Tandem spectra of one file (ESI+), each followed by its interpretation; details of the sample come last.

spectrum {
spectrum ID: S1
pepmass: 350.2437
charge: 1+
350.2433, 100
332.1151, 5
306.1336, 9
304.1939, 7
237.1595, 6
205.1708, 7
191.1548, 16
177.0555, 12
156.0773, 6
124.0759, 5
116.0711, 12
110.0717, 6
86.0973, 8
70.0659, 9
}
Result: Formula candidates: C19H32N3O3+ 0.45. Low-mass fragments fit 156.0773 C6H10N3O2+, 124.0759 C7H10NO+, 116.0711 C5H10NO2+, 110.0717 C5H8N3+, 86.0973 C5H12N+, 70.0659 C4H8N+. Possible markers: 110.0717 (histidine immonium), 86.0973 (leucine or isoleucine immonium), 70.0659 (proline immonium). Eluted at 542 s.

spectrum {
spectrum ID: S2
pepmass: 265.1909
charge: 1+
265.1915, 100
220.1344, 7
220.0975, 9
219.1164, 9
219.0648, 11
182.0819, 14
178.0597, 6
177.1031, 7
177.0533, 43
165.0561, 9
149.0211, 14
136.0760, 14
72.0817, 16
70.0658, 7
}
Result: Best ion formula, uncertain: C15H25N2O2+. Eluted at 542 s.

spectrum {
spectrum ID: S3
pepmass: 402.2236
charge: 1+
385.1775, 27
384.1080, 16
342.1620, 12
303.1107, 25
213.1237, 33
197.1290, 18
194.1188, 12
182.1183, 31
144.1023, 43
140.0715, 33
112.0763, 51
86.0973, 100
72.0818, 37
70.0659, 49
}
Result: Formula candidates: C18H32N3O7+ 0.24. Low-mass fragments fit 144.1023 C7H14NO2+, 140.0715 C7H10NO2+, 112.0763 C6H10NO+, 86.0973 C5H12N+, 70.0659 C4H8N+. Possible markers: 86.0973 (leucine or isoleucine immonium), 70.0659 (proline immonium). Eluted at 542 s.

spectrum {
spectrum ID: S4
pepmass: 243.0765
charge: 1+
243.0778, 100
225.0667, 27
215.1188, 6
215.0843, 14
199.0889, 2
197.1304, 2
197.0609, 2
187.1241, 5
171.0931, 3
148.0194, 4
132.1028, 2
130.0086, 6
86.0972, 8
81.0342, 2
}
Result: C13H11N2O3+; most likely C13H10N2O3 as [M+H]+. No structure assigned. Eluted at 542 s.

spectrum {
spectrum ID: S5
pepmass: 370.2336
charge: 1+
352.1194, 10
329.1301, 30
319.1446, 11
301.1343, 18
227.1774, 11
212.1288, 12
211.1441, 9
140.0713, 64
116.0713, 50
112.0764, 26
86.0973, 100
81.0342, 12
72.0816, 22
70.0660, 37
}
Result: Best ion formula, uncertain: C18H32N3O5+. Eluted at 542 s.
Fragment ions: m/z 70.0660 C4H8N+; m/z 72.0816 C4H10N+; m/z 81.0342 C5H5O+; m/z 86.0973 C5H12N+; m/z 112.0764 C6H10NO+; m/z 116.0713 C5H10NO2+; m/z 140.0713 C7H10NO2+; m/z 212.1288 C11H18NO3+; m/z 227.1774 C12H23N2O2+

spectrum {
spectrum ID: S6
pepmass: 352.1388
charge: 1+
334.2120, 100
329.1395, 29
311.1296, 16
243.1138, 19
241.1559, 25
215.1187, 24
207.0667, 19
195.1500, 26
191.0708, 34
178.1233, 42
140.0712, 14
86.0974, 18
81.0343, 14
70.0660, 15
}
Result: Best ion formula, uncertain: C17H22NO7+. Eluted at 542 s.

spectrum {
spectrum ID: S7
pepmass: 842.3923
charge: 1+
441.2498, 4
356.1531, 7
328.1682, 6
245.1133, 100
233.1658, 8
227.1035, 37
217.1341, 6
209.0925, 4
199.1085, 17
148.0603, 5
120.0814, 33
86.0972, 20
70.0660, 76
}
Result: Low-mass fragments fit 120.0814 C8H10N+, 86.0972 C5H12N+, 70.0660 C4H8N+. Possible markers: 120.0814 (phenylalanine immonium), 86.0972 (leucine or isoleucine immonium), 70.0660 (proline immonium). Eluted at 542 s.

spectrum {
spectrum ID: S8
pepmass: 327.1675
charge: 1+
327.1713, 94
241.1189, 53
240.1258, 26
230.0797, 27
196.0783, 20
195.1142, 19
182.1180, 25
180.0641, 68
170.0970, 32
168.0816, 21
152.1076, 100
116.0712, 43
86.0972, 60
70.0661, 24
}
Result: Low-mass fragments fit 170.0970 C12H12N+, 152.1076 C9H14NO+, 116.0712 C5H10NO2+, 86.0972 C5H12N+. Possible markers: 86.0972 (leucine or isoleucine immonium). Eluted at 542 s.

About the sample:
Source given for the study: cereal vinegar sediment (food)
Instrument: Q Exactive HF-X
Run details: material: cereal vinegar sediment; extract: 80% methanol; method: positive mode, HSS T3, Q Exactive HF-X
Title: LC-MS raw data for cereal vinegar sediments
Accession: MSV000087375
